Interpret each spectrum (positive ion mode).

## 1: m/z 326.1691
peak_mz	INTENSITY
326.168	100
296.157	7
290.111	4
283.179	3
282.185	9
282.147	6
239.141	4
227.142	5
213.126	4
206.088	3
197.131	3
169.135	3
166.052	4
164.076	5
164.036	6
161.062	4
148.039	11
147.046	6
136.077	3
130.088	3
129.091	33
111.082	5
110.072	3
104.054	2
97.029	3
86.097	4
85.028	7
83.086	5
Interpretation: By mass alone: 111.082 C7H11O+, 97.029 C5H5O2+, 86.097 C5H12N+, 85.028 C4H5O2+, 83.086 C6H11+. RT 1.5 min.

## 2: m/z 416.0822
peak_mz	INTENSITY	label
231.050	24	C9H11O7+
213.040	16	C9H9O6+
199.183	5
172.110	5
169.032	8
168.029	80	C7H6NO4+
167.056	5	C5H11O6+
166.050	7	C8H8NO3+
163.039	31	C9H7O3+
161.094	8
161.060	12	C10H9O2+
159.029	26	C6H7O5+
152.036	5
150.057	5
145.049	25	C6H9O4+
130.087	5	C6H12NO2+
129.020	5
128.043	7
127.039	100	C6H7O3+
110.033	5
109.028	61	C6H5O2+
105.018	30	C3H5O4+
99.044	19	C5H7O2+
97.028	35	C5H5O2+
87.008	22	C3H3O3+
86.097	26	C5H12N+
85.029	89	C4H5O2+
81.034	27	C5H5O+
Interpretation: Ion C16H18NO12+, likely [M+H]+ of C16H17NO12; structure open. Estimated probability 0.80. RT 1.5 min.

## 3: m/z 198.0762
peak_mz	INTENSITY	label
198.076	14	C9H12NO4+ precursor
174.988	3
170.093	6
158.961	6
158.003	4
153.956	4
146.961	12
141.074	11
140.071	100	C7H10NO2+
135.945	6
128.951	19
125.002	7
123.044	11	C7H7O2+
122.060	7	C7H8NO+
110.071	4
106.992	4
100.076	5	C5H10NO+
88.968	3
86.096	6
Interpretation: Ion C9H12NO4+, likely [M+H]+ of C9H11NO4; structure open. This scan alone may not settle the call. Estimated probability 0.72. RT 1.6 min.

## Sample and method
Source: Zea mays with Bacillus subtilis
Instrument: Q-Exactive
Preparation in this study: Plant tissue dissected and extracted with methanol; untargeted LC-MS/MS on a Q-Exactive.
Material: corn plant tissue
Treatment: Bacillus subtilis inoculation
Extract: methanol
Project: Corn-Bacillus Interaction V
Keywords: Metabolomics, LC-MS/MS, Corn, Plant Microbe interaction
